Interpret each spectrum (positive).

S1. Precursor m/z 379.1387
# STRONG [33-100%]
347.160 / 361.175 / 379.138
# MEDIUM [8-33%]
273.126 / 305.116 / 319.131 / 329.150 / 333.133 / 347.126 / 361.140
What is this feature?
Best ion formula, uncertain: C19H23O8+. Elutes at 403 s.

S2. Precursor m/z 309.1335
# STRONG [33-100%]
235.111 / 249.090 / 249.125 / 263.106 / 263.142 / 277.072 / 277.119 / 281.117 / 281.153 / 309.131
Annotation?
Ion formula C16H21O6+; adduct and structure open. This ion alone may not settle the call. Elutes at 405 s.

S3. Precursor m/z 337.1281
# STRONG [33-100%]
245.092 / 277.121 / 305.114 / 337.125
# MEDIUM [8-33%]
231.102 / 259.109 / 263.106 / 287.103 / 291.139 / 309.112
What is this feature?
Best ion formula, uncertain: C17H21O7+. This scan alone may not settle the call. Elutes at 405 s.

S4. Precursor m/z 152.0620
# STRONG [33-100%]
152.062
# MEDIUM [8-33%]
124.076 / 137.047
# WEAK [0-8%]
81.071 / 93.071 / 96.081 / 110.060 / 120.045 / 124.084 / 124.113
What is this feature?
Unassigned. Elutes at 407 s.

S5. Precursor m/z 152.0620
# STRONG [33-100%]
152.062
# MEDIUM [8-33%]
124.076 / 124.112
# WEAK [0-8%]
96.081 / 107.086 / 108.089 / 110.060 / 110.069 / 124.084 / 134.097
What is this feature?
Not annotated. Elutes at 413 s.

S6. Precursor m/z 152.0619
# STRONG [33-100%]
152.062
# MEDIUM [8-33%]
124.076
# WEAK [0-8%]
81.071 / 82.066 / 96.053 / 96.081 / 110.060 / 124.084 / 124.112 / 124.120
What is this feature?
Unassigned. Elutes at 418 s.

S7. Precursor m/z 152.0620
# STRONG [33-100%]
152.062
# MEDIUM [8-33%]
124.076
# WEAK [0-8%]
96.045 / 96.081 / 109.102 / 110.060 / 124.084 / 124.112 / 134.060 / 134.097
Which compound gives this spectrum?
No confident match or formula. Elutes at 425 s.

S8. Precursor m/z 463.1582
# STRONG [33-100%]
463.160 [precursor]
# MEDIUM [8-33%]
403.152 / 431.143 / 445.155 / 445.195
# WEAK [0-8%]
231.102 [C14H15O3+] / 281.117 [C18H17O3+] / 283.096 [C15H16NaO4+] / 431.179 / 445.116
Best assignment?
Best ion formula, uncertain: C21H28NaO10+. Elutes at 426 s.

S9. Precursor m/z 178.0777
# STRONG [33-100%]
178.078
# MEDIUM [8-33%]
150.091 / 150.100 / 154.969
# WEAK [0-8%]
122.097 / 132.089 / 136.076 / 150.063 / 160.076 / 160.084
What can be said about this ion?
Unassigned. Elutes at 429 s.

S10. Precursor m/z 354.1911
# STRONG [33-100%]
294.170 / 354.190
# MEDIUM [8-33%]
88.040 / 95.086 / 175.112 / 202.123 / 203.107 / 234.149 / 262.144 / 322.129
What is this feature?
Losses from the precursor: C2H4O2 to 294.170. By mass alone: 95.086 C7H11+, 88.040 C3H6NO2+. Elutes at 430 s.

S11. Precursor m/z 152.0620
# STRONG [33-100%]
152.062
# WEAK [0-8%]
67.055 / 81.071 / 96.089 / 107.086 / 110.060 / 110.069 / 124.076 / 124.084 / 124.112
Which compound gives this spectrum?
No confident match or formula. Elutes at 430 s.

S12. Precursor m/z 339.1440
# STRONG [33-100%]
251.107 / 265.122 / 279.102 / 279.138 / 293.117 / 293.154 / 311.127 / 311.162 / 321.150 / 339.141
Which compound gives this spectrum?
Best ion formula, uncertain: C17H23O7+. This ion alone may not settle the call. Elutes at 431 s.

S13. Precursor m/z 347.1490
# STRONG [33-100%]
347.150 [precursor]
# MEDIUM [8-33%]
227.107 [C15H15O2+] / 241.086 [C15H13O3+] / 269.117 / 273.110 / 287.089 / 287.126 / 301.105 / 301.142 / 329.139 [C19H21O5+]
Annotation?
C19H23O6+; most likely C19H22O6 as [M+H]+. No structure assigned. Elutes at 431 s.

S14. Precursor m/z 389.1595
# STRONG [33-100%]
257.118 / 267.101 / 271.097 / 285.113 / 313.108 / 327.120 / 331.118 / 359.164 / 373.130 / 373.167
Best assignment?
Likely metal adduct ion. Elutes at 432 s.

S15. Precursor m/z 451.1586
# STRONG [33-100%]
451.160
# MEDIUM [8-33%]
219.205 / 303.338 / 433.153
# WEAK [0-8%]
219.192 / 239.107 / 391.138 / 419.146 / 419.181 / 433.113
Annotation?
Best ion formula, uncertain: C20H28NaO10+. This scan alone may not settle the call. Elutes at 432 s.

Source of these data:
Listed for the study as a whole: Synechococcus, environmental samples
Instrument: Orbitrap QExactive HF
Preparation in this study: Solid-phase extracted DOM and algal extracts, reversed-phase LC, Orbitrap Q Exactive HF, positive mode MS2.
Material: marine DOM
Dataset: DOM Interlab-LCMS 2021 - lab15
MassIVE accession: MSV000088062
